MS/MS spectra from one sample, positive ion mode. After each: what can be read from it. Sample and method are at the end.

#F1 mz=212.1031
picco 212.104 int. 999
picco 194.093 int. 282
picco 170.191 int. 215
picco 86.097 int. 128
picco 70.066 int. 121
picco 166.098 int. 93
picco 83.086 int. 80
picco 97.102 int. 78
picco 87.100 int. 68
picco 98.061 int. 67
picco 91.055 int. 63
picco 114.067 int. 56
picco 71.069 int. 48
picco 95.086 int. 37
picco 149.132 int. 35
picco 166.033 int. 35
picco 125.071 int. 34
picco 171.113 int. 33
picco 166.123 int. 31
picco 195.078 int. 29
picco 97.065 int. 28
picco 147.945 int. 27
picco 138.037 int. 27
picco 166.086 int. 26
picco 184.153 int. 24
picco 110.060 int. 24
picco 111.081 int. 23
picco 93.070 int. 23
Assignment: Precursor loses NH3 to 195.078, H2O to 194.093, CH2O2 to 166.098. Best ion formula, uncertain: C9H14N3O3+. tR 698 s.

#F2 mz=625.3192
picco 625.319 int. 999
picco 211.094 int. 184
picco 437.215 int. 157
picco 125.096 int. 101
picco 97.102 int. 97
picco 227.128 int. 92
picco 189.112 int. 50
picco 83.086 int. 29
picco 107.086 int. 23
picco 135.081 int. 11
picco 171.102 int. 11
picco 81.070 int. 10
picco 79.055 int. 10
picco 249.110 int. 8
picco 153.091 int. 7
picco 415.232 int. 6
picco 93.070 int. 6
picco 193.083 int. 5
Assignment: Best ion formula, uncertain: C30H50NaO12+. tR 664 s.

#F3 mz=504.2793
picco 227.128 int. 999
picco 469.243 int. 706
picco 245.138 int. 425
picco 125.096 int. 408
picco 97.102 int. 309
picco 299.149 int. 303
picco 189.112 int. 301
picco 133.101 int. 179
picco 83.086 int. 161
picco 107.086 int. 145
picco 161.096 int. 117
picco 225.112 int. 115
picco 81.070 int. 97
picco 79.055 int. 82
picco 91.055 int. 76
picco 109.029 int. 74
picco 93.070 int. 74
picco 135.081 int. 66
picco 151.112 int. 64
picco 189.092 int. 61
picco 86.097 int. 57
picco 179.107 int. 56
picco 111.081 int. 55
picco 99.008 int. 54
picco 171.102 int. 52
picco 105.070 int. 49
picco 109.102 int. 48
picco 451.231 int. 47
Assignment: Precursor loses H2O + NH3 to 469.243. Small ions: 133.101 C10H13+, 125.096 C8H13O+, 97.102 C7H13+. Formula candidates: C24H42NO10+ (100% of fragment height). tR 663 s.

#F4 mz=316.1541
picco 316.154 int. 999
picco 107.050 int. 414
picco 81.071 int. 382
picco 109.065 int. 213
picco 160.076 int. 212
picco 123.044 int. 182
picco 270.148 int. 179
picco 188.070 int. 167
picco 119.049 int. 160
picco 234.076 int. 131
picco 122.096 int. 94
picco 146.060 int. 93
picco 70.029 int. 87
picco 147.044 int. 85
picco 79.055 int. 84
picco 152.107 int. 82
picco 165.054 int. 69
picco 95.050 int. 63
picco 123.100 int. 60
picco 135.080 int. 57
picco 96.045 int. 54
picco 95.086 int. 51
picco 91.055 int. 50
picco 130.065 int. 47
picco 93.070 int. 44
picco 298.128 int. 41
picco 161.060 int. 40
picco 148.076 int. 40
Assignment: Likely formula C18H21NO4 ([M+H]+, ion C18H22NO4+). tR 692 s.

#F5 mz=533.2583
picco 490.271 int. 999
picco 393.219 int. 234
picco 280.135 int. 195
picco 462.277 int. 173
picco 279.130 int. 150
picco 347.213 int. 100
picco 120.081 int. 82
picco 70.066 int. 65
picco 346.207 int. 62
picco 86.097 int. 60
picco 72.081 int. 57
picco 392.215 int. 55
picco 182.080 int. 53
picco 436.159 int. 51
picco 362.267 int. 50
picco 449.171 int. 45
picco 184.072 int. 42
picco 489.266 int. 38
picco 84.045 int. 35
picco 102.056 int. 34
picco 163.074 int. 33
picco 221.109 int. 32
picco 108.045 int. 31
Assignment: Small ions: 120.081 C8H10N+, 86.097 C5H12N+, 72.081 C4H10N+. tR 662 s.

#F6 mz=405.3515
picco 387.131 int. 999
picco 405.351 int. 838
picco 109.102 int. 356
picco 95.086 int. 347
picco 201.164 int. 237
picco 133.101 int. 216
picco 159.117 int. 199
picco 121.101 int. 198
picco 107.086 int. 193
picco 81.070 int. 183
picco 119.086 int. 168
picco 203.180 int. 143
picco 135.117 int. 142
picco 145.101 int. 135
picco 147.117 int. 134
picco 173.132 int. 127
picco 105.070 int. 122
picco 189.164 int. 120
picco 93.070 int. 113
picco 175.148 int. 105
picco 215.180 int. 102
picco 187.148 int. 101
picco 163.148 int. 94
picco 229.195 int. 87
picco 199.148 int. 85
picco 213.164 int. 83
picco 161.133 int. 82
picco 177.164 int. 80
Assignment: Likely formula C30H48O2 ([M+H-2H2O]+, ion C30H45+). tR 744 s.

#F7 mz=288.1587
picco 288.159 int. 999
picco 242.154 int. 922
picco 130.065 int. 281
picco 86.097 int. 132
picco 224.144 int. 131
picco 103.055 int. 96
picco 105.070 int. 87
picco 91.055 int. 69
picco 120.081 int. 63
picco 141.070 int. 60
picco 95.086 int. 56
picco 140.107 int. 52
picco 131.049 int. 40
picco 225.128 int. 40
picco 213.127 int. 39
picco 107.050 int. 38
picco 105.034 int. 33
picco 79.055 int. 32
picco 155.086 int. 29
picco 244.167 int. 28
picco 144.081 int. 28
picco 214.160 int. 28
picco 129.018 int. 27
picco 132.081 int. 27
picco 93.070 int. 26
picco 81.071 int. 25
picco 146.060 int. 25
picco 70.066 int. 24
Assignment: Precursor loses CH2O2 to 242.154, CH2O2 + H2O to 224.144. Likely formula C17H21NO3 ([M+H]+, ion C17H22NO3+). tR 735 s.

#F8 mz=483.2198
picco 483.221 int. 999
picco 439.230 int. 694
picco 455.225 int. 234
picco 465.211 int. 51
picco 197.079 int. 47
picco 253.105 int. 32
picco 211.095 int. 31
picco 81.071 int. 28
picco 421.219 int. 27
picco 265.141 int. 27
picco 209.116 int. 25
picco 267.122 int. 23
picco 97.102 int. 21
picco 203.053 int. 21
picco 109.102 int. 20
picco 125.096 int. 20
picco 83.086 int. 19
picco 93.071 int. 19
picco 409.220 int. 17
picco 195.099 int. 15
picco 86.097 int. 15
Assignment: Precursor loses CO to 455.225, CO2 to 439.230. Formula candidates: C22H36NaO10+ (80% of fragment height). tR 670 s.

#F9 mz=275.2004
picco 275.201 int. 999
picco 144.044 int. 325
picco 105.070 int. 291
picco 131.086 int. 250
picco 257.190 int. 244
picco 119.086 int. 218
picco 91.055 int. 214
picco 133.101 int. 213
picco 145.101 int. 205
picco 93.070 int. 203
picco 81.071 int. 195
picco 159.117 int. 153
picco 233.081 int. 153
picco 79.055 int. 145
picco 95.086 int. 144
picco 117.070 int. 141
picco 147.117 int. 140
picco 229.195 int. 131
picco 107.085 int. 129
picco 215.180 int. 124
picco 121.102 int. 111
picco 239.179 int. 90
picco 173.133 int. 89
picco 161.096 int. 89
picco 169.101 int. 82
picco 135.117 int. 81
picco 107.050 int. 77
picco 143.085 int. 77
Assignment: Precursor loses H2O to 257.190, 2 H2O to 239.179, CH2O2 to 229.195, C2H4O2 to 215.180. Composition C18H27O2+; not identified further. tR 687 s.

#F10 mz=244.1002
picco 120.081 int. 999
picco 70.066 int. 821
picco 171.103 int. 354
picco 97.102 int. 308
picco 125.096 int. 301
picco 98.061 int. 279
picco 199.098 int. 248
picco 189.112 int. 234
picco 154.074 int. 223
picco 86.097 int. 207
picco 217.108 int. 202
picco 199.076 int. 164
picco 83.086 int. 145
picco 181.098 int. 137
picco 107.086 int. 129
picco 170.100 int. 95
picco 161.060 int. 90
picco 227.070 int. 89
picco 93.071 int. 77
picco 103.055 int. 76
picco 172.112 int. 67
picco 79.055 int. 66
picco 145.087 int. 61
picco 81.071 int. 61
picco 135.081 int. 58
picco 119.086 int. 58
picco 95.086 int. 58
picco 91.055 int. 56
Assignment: Best ion formula, uncertain: C11H18NO3S+. This scan alone may not settle the call. tR 686 s.

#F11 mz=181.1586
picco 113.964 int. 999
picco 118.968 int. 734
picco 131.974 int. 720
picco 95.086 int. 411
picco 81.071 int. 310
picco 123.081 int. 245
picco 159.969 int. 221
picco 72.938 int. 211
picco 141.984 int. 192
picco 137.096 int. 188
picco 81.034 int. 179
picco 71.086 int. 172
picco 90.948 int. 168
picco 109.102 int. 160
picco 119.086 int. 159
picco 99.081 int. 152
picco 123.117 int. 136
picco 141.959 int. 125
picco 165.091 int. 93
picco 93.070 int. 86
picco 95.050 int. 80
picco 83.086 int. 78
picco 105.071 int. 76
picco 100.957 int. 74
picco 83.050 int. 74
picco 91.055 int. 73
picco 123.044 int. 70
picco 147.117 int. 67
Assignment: Likely formula C12H20O ([M+H]+, ion C12H21O+). Much of the strong signal is not assigned to this ion. tR 649 s.

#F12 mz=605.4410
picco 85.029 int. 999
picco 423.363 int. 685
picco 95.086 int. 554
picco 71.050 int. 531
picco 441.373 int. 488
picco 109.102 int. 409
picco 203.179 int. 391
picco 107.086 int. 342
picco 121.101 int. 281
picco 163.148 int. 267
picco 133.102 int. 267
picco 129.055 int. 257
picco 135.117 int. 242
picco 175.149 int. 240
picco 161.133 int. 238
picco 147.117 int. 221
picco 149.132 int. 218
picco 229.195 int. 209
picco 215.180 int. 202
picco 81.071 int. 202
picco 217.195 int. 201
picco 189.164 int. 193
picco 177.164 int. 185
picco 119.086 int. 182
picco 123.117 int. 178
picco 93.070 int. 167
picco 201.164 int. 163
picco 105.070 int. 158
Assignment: Likely formula C36H60O7 ([M+H]+, ion C36H61O7+). tR 752 s.

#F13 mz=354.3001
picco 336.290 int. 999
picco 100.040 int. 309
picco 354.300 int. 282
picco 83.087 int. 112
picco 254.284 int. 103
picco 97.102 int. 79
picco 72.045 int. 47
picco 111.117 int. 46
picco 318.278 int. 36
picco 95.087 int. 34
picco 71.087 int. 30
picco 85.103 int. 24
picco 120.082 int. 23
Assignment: Precursor loses H2O to 336.290. Likely formula C21H39NO3 ([M+H]+, ion C21H40NO3+). Class: Fatty Acyls. tR 729 s.
Chance of each structure for C21H39NO3 [M+H]+: 20% CCCCCCCCC=CCCCCCCCNC(=O)CCC(=O)O (in silico); 80% not listed

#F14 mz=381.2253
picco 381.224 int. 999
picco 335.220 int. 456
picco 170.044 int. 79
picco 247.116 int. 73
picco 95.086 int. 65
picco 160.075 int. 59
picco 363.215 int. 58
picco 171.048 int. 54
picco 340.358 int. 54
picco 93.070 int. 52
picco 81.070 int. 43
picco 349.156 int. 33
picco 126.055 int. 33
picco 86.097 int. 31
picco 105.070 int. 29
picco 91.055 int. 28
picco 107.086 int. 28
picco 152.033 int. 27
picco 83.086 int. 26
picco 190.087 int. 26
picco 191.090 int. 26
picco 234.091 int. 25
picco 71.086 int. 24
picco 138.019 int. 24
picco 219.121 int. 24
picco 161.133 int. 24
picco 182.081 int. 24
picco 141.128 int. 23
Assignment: Precursor loses H2O to 363.215, CH2O2 to 335.220. Small ions: 95.086 C7H11+, 93.070 C7H9+, 81.070 C6H9+. tR 653 s.

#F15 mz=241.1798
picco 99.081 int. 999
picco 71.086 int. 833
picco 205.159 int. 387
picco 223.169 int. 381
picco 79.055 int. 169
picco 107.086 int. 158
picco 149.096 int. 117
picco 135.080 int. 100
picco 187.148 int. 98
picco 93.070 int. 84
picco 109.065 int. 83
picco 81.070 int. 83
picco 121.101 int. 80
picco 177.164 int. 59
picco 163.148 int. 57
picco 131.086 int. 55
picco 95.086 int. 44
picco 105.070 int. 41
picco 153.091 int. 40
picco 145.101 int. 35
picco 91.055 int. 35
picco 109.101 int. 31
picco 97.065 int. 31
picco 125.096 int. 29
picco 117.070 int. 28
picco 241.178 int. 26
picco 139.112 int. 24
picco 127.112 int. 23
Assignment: Precursor loses H2O to 223.169, 2 H2O to 205.159. A weak lead: FA 14:2;O, C14H24O3, [M+H]+. tR 673 s.

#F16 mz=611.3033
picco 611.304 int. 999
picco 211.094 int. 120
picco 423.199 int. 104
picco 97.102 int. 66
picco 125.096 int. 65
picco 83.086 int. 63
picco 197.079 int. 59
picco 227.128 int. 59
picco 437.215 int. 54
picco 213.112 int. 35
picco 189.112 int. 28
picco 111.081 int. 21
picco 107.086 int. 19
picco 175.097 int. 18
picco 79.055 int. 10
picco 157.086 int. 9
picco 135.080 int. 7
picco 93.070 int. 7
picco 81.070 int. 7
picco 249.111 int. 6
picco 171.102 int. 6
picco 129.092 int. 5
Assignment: Best ion formula, uncertain: C29H48NaO12+. tR 651 s.

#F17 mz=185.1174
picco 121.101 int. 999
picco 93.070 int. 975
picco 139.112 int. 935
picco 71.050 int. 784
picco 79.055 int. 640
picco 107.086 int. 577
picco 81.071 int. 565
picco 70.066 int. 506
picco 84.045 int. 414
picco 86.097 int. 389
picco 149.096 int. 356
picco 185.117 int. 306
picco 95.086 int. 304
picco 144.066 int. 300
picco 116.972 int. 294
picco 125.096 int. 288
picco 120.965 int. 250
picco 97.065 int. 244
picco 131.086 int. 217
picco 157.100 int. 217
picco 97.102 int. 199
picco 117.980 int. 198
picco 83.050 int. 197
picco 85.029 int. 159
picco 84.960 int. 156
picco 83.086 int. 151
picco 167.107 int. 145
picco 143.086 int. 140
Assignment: Precursor loses 2 H2O to 149.096, CH2O2 to 139.112, C2H4O2 to 125.096, CH2O2 + H2O to 121.101. Small ions: 139.112 C9H15O+, 121.101 C9H13+, 93.070 C7H9+. tR 670 s.

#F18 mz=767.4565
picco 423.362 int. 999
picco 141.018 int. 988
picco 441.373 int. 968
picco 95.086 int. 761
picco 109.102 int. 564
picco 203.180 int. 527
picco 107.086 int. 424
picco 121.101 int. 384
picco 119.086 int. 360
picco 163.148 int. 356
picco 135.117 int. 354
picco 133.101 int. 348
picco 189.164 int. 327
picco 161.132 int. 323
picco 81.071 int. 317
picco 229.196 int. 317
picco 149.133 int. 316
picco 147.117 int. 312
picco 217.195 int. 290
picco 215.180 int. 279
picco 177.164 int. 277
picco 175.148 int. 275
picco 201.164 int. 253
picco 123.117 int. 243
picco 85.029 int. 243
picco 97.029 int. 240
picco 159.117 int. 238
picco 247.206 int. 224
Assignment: [M+H]+ of C41H66O13; probably Soyasaponin IV, CC1(C)CC(O)C2(C)CCC3(C)C(=CCC4C5(C)CCC(OC6OC(C(=O)O)C(O)C(O)C6OC6OCC(O)C(O)C6O)C(C)(CO)C5CCC43C)C2C1 or a near isomer. Class: Prenol lipids. tR 752 s.

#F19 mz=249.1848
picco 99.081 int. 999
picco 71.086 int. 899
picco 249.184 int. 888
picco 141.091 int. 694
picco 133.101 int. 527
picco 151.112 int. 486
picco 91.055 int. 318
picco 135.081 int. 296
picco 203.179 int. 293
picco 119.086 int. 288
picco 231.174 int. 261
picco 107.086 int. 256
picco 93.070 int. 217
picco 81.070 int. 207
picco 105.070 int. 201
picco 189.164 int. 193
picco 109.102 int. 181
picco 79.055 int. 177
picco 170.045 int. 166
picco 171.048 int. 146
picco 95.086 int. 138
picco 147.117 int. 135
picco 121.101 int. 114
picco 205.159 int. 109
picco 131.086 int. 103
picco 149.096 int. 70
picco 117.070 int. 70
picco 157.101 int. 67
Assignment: Precursor loses H2O to 231.174, CH2O2 to 203.179, C2H4O2 to 189.164. A weak lead: FA 16:3;O, C16H26O3, [M+H-H2O]+. tR 709 s.

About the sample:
Source: Streptomyces clavuligerus
Instrument: Q Exactive
Run details: extract: PBS; genotype: wild type; medium: SY
Project: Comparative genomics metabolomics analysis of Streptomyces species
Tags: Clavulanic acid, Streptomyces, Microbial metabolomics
